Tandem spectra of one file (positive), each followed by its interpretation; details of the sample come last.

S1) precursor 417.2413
67.0546 24 C5H7+
69.0701 17 C5H9+
71.0858 12 C5H11+
79.0543 10 C6H7+
81.0700 53 C6H9+
91.0540 9 C7H7+
93.0699 19 C7H9+
95.0854 44 C7H11+
98.9841 45 H4O4P+
105.0699 9 C8H9+
107.0856 11 C8H11+
109.1011 25 C8H13+
111.0805 9 C7H11O+
119.0855 9 C9H11+
121.1011 17
133.1010 11 C10H13+
135.1169 9 C10H15+
147.1167 12 C11H15+
149.1325 10 C11H17+
155.0103 100 C3H8O5P+
161.1326 11 C12H17+
245.2264 11 C18H29+
What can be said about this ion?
Tentative composition C21H38O6P+. Elutes at 4.9 min.
Ranked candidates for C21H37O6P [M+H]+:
  26% CPA(18:2(9Z,12Z)/0:0), CCCCCC=CCC=CCCCCCCCC(=O)OCC1COP(=O)(O)O1
  74% something else

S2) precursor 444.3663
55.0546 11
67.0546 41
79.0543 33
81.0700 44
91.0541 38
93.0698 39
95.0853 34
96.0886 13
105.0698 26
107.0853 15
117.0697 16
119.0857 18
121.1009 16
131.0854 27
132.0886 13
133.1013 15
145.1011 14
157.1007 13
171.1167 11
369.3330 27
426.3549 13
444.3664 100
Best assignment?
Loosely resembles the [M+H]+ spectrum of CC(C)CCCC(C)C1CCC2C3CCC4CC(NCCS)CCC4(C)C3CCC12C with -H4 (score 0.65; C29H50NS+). Ranked ion formulas (unconfirmed): C29H50NS+ (score 0.10, explains 83%). Precursor loses H2O to 426.3549. Fragments with one fitting formula: 171.1167 C13H15+, 157.1007 C12H13+, 145.1011 C11H13+, 133.1013 C10H13+, 131.0854 C10H11+, 119.0857 C9H11+, 117.0697 C9H9+, 107.0853 C8H11+, 105.0698 C8H9+, 95.0853 C7H11+, 93.0698 C7H9+, 91.0541 C7H7+, 81.0700 C6H9+, 79.0543 C6H7+, 67.0546 C5H7+, 55.0546 C4H7+. Commonly read as 91.0541 (benzyl or tropylium), though other structures fit. Elutes at 5.0 min.

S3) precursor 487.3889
62.0604 9 C2H8NO+
67.0547 22 C5H7+
69.0704 7 C5H9+
74.0604 8 C3H8NO+
79.0545 27 C6H7+
81.0700 17 C6H9+
91.0543 26 C7H7+
93.0698 20 C7H9+
95.0854 19 C7H11+
105.0699 15 C8H9+
107.0851 8 C8H11+
117.0697 13 C9H9+
119.0854 15 C9H11+
121.1012 7
131.0854 13 C10H11+
133.1008 7 C10H13+
143.0853 10 C11H11+
145.1013 8 C11H13+
325.1080 15
412.3578 18 C28H46NO+ (C2H5NO2 lost)
441.1976 6
487.3890 100 precursor
Best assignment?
Tentative composition C30H51N2O3+. Elutes at 5.0 min.

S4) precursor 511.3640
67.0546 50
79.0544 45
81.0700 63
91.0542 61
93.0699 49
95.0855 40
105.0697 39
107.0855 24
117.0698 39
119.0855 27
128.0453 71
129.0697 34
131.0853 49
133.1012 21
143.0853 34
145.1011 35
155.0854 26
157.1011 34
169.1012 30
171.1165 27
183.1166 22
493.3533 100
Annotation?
Ranked ion formulas (unconfirmed): C30H47N4O3+ (score 0.38, explains 100%). Precursor loses H2O to 493.3533. Fragments with one fitting formula: 171.1165 C13H15+, 169.1012 C13H13+, 157.1011 C12H13+, 155.0854 C12H11+, 145.1011 C11H13+, 143.0853 C11H11+, 133.1012 C10H13+, 131.0853 C10H11+, 129.0697 C10H9+, 119.0855 C9H11+, 117.0698 C9H9+, 107.0855 C8H11+, 105.0697 C8H9+, 95.0855 C7H11+, 93.0699 C7H9+, 91.0542 C7H7+, 81.0700 C6H9+, 79.0544 C6H7+, 67.0546 C5H7+. Commonly read as 91.0542 (benzyl or tropylium), though other structures fit. Elutes at 5.1 min.

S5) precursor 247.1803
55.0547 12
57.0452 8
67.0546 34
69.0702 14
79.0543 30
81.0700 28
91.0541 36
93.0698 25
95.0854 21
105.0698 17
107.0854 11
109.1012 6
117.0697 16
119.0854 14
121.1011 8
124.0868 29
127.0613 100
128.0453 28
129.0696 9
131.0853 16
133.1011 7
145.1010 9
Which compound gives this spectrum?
Fragments with one fitting formula: 145.1010 C11H13+, 133.1011 C10H13+, 131.0853 C10H11+, 129.0696 C10H9+, 119.0854 C9H11+, 117.0697 C9H9+, 109.1012 C8H13+, 107.0854 C8H11+, 105.0698 C8H9+, 95.0854 C7H11+, 93.0698 C7H9+, 91.0541 C7H7+, 81.0700 C6H9+, 79.0543 C6H7+, 69.0702 C5H9+, 67.0546 C5H7+, 57.0452 C2H5N2+, 55.0547 C4H7+. Commonly read as 91.0541 (benzyl or tropylium), though other structures fit. Elutes at 5.1 min.

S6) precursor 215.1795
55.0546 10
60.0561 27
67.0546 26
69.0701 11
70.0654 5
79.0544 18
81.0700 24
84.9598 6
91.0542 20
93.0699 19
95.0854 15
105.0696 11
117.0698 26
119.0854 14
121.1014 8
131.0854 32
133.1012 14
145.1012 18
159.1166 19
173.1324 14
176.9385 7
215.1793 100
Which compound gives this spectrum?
Precursor loses C3H6 to 173.1324, C4H8 to 159.1166. Fragments with one fitting formula: 173.1324 C13H17+, 159.1166 C12H15+, 145.1012 C11H13+, 133.1012 C10H13+, 131.0854 C10H11+, 119.0854 C9H11+, 117.0698 C9H9+, 105.0696 C8H9+, 95.0854 C7H11+, 93.0699 C7H9+, 91.0542 C7H7+, 81.0700 C6H9+, 79.0544 C6H7+, 69.0701 C5H9+, 67.0546 C5H7+, 55.0546 C4H7+. Commonly read as 91.0542 (benzyl or tropylium), though other structures fit. Elutes at 5.1 min.

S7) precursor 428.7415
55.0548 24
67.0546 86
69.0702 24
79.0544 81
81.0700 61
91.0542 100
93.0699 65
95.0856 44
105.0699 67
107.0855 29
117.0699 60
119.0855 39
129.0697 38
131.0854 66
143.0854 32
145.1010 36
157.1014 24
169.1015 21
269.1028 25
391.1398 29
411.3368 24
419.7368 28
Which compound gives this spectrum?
Fragments with one fitting formula: 169.1015 C13H13+, 157.1014 C12H13+, 145.1010 C11H13+, 143.0854 C11H11+, 131.0854 C10H11+, 129.0697 C10H9+, 119.0855 C9H11+, 117.0699 C9H9+, 107.0855 C8H11+, 105.0699 C8H9+, 95.0856 C7H11+, 93.0699 C7H9+, 91.0542 C7H7+, 81.0700 C6H9+, 79.0544 C6H7+, 69.0702 C5H9+, 67.0546 C5H7+. Commonly read as 91.0542 (benzyl or tropylium), though other structures fit. Elutes at 5.2 min.

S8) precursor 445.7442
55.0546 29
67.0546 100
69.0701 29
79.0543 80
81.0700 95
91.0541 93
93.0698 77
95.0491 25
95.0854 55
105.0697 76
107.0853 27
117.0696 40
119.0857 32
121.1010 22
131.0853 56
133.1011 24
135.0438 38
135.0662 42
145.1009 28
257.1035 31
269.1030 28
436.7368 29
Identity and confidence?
Fragments with one fitting formula: 145.1009 C11H13+, 135.0662 C6H7N4+, 133.1011 C10H13+, 131.0853 C10H11+, 119.0857 C9H11+, 117.0696 C9H9+, 107.0853 C8H11+, 105.0697 C8H9+, 95.0854 C7H11+, 95.0491 C6H7O+, 93.0698 C7H9+, 91.0541 C7H7+, 81.0700 C6H9+, 79.0543 C6H7+, 69.0701 C5H9+, 67.0546 C5H7+, 55.0546 C4H7+. Commonly read as 91.0541 (benzyl or tropylium), though other structures fit. Elutes at 5.2 min.

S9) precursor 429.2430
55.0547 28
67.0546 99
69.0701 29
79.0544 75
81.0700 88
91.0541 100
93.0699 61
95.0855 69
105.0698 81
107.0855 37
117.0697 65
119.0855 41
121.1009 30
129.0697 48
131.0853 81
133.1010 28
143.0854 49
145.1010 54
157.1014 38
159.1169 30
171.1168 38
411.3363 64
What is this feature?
Fragments with one fitting formula: 171.1168 C13H15+, 159.1169 C12H15+, 157.1014 C12H13+, 145.1010 C11H13+, 143.0854 C11H11+, 133.1010 C10H13+, 131.0853 C10H11+, 129.0697 C10H9+, 119.0855 C9H11+, 117.0697 C9H9+, 107.0855 C8H11+, 105.0698 C8H9+, 95.0855 C7H11+, 93.0699 C7H9+, 91.0541 C7H7+, 81.0700 C6H9+, 79.0544 C6H7+, 69.0701 C5H9+, 67.0546 C5H7+, 55.0547 C4H7+. Commonly read as 91.0541 (benzyl or tropylium), though other structures fit. Elutes at 5.2 min.

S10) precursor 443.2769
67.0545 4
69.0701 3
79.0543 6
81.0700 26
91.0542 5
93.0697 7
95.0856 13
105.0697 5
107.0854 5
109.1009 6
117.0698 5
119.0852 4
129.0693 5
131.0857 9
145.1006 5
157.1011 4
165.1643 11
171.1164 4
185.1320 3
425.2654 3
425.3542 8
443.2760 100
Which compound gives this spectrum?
Precursor loses H2O to 425.2654. Fragments with one fitting formula: 171.1164 C13H15+, 157.1011 C12H13+, 131.0857 C10H11+, 119.0852 C9H11+, 117.0698 C9H9+, 109.1009 C8H13+, 107.0854 C8H11+, 105.0697 C8H9+, 95.0856 C7H11+, 93.0697 C7H9+, 91.0542 C7H7+, 81.0700 C6H9+, 79.0543 C6H7+, 69.0701 C5H9+, 67.0545 C5H7+. Commonly read as 91.0542 (benzyl or tropylium), though other structures fit. Elutes at 5.2 min.

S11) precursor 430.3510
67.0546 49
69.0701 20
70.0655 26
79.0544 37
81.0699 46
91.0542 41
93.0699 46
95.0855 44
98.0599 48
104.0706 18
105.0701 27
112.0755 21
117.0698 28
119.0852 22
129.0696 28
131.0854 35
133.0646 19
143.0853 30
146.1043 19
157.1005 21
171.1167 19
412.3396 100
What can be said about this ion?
Precursor loses H2O to 412.3396. Fragments with one fitting formula: 171.1167 C13H15+, 143.0853 C11H11+, 131.0854 C10H11+, 129.0696 C10H9+, 119.0852 C9H11+, 117.0698 C9H9+, 112.0755 C6H10NO+, 105.0701 C8H9+, 104.0706 C4H10NO2+, 98.0599 C5H8NO+, 95.0855 C7H11+, 93.0699 C7H9+, 91.0542 C7H7+, 81.0699 C6H9+, 79.0544 C6H7+, 70.0655 C4H8N+, 69.0701 C5H9+, 67.0546 C5H7+. Commonly read as 91.0542 (benzyl or tropylium), 70.0655 (proline immonium), though other structures fit. Elutes at 5.2 min.

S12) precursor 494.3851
57.0451 10 C2H5N2+
67.0546 11 C5H7+
79.0542 10 C6H7+
81.0699 11 C6H9+
83.0238 6 C3H3N2O+
91.0539 7 C7H7+
93.0699 11 C7H9+
95.0852 6 C7H11+
105.0698 9 C8H9+
107.0851 4 C8H11+
117.0694 4 C9H9+
119.0854 5 C9H11+
121.1008 4
127.0613 100 C4H7N4O+
131.0854 8 C10H11+
133.1007 6 C10H13+
145.1004 5 C11H13+
368.3306 6 C26H42N+
424.3691 26 C28H46N3+ (C2H2N2O lost)
467.3702 4
477.3576 20 C30H45N4O+ (NH3 lost)
494.3832 51 precursor
Best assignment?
Tentative composition C30H48N5O+. Elutes at 5.3 min.

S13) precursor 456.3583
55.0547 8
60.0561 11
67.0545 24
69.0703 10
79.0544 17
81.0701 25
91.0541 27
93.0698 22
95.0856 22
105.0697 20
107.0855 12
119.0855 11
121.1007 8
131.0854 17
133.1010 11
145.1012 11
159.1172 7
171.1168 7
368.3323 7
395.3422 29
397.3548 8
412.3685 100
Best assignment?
Ranked ion formulas (unconfirmed): C28H46N3O2+ (score 0.62, explains 97%). If right, neutral C28H45N3O2, [M+H]+. Under C28H46N3O2+: assigned ions: 412.3685 C27H46N3+, 395.3422 C27H43N2+, 368.3323 C26H42N+, 171.1168 C13H15+, 159.1172 C12H15+, 145.1012 C11H13+, 133.1010 C10H13+, 131.0854 C10H11+, 119.0855 C9H11+, 107.0855 C8H11+, 105.0697 C8H9+, 95.0856 C7H11+, 93.0698 C7H9+, 91.0541 C7H7+, 81.0701 C6H9+, 79.0544 C6H7+, 69.0703 C5H9+, 67.0545 C5H7+, 55.0547 C4H7+. Precursor loses CO2 to 412.3685. Elutes at 5.3 min.

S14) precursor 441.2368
67.0544 2 C5H7+
71.0855 1
79.0543 2 C6H7+
81.0700 3 C6H9+
91.0541 2 C7H7+
93.0698 3 C7H9+
95.0851 1
105.0697 2 C8H9+
107.0852 1
115.0622 1
119.0855 1
120.9660 31
131.0853 1 C10H11+
159.1164 1
176.9922 2 C3H7NaO5P+
195.1837 1
207.2477 1
343.2615 2 C21H36NaO2+ (H3PO4 lost)
361.2710 28 C21H38NaO3+ (HPO3 lost)
393.0934 1
423.2264 14 C21H37NaO5P+ (H2O lost)
441.2366 100 precursor
What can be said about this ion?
C21H39NaO6P+; most likely C21H39O6P as [M+Na]+. No structure assigned. Elutes at 5.3 min.

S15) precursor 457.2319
67.0546 3
69.0700 3 C5H9+
79.0544 3 C6H7+
81.0698 5 C6H9+
91.0542 4 C7H7+
93.0695 4 C7H9+
95.0855 5 C7H11+
105.0696 3 C8H9+
107.0854 4 C8H11+
119.0854 3 C9H11+
120.9660 17
131.0854 3 C10H11+
145.1011 3 C11H13+
176.9921 3 C3H7NaO5P+
285.2430 4 C17H33O3+
303.2315 3 C20H31O2+
303.2668 3
359.2554 18 C21H36NaO3+ (H3PO4 lost)
377.2659 69 C21H38NaO4+ (HPO3 lost)
439.2224 33 C21H37NaO6P+ (H2O lost)
457.2323 100 precursor
What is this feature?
Likely the lipid LPA 18:2 (C21H39O7P, [M+Na]+). This ion alone may not settle the call. Elutes at 5.4 min.

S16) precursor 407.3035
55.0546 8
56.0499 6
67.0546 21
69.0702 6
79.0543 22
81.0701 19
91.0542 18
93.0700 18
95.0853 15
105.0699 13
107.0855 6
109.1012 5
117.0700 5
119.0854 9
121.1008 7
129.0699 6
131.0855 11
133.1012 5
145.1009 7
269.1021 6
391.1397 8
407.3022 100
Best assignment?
Fragments with one fitting formula: 145.1009 C11H13+, 133.1012 C10H13+, 131.0855 C10H11+, 129.0699 C10H9+, 119.0854 C9H11+, 117.0700 C9H9+, 109.1012 C8H13+, 107.0855 C8H11+, 105.0699 C8H9+, 95.0853 C7H11+, 93.0700 C7H9+, 91.0542 C7H7+, 81.0701 C6H9+, 79.0543 C6H7+, 69.0702 C5H9+, 67.0546 C5H7+, 56.0499 C3H6N+, 55.0546 C4H7+. Commonly read as 91.0542 (benzyl or tropylium), though other structures fit. Elutes at 5.4 min.

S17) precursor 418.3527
55.0547 13 C4H7+
67.0546 43 C5H7+
69.0702 14 C5H9+
79.0544 37 C6H7+
81.0701 43 C6H9+
83.0857 9 C6H11+
91.0543 32 C7H7+
93.0698 36 C7H9+
95.0855 43 C7H11+
105.0698 26 C8H9+
107.0854 20 C8H11+
109.1012 16 C8H13+
117.0698 17 C9H9+
119.0854 30 C9H11+
121.1013 12
131.0862 19 C10H11+
133.1011 9 C10H13+
135.1168 9 C10H15+
145.1012 16 C11H13+
155.0101 10
400.3209 100
409.2422 9
Best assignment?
Tentative composition C23H48NO5+. This ion alone may not settle the call. Elutes at 5.5 min.

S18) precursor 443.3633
67.0546 72 C5H7+
76.0393 24 C2H6NO2+
79.0545 70 C6H7+
81.0701 100 C6H9+
91.0542 89 C7H7+
93.0699 83 C7H9+
95.0855 75 C7H11+
105.0699 83 C8H9+
107.0856 53 C8H11+
109.1014 25 C8H13+
117.0697 43 C9H9+
119.0856 57 C9H11+
121.1012 46
129.0696 24 C10H9+
131.0856 70 C10H11+
133.1011 43 C10H13+
145.1012 72 C11H13+
157.1010 27 C12H13+
159.1168 46 C12H15+
171.1171 30 C13H15+
173.1326 26 C13H17+
443.3676 56 precursor
Best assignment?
Tentative composition C28H47N2O2+. Elutes at 5.7 min.

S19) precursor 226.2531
55.0547 16 C4H7+
57.0704 8 C4H9+
67.0546 8 C5H7+
69.0702 17 C5H9+
70.0654 3 C4H8N+
71.0857 3 C5H11+
79.0543 4
81.0699 9 C6H9+
83.0857 14 C6H11+
91.0542 7
93.0697 6
95.0855 6 C7H11+
97.1013 9 C7H13+
105.0699 5
107.0858 3
117.0699 3
119.0855 5
128.0455 13
131.0852 5
133.1014 3
173.1320 3
226.2529 100 precursor
What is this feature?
C15H32N+; most likely C15H31N as [M+H]+. No structure assigned. Elutes at 5.7 min.

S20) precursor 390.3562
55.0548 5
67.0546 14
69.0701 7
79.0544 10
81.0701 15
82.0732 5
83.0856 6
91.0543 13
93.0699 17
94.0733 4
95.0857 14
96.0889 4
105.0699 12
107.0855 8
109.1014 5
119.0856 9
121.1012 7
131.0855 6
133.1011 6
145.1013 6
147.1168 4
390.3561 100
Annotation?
Fragments with one fitting formula: 147.1168 C11H15+, 145.1013 C11H13+, 133.1011 C10H13+, 131.0855 C10H11+, 119.0856 C9H11+, 109.1014 C8H13+, 107.0855 C8H11+, 105.0699 C8H9+, 95.0857 C7H11+, 93.0699 C7H9+, 91.0543 C7H7+, 83.0856 C6H11+, 81.0701 C6H9+, 79.0544 C6H7+, 69.0701 C5H9+, 67.0546 C5H7+. Commonly read as 91.0543 (benzyl or tropylium), though other structures fit. Elutes at 5.9 min.

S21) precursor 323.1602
55.0546 5 C4H7+
67.0545 7 C5H7+
69.0702 5 C5H9+
79.0545 5 C6H7+
81.0701 10 C6H9+
91.0543 7 C7H7+
93.0700 4 C7H9+
95.0856 12 C7H11+
105.0700 3 C8H9+
107.0853 3 C8H11+
109.1014 5 C8H13+
110.0713 11
111.0748 3
114.8706 2
119.0851 3 C9H11+
123.1171 2 C9H15+
131.0860 3 C10H11+
133.1015 4 C10H13+
135.1163 3 C10H15+
244.7824 3
305.1903 3
323.1603 100 precursor
Annotation?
Tentative composition C16H23N2O5+. This spectrum alone may not be enough to confirm it. Elutes at 6.0 min.

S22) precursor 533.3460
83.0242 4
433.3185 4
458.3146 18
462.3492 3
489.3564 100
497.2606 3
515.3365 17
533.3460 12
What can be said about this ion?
Precursor loses H2O to 515.3365, CO2 to 489.3564, C2H5NO2 to 458.3146. Elutes at 6.0 min.

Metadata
Source given for the study: environmental samples
Mass spectrometer: Q Exactive
Run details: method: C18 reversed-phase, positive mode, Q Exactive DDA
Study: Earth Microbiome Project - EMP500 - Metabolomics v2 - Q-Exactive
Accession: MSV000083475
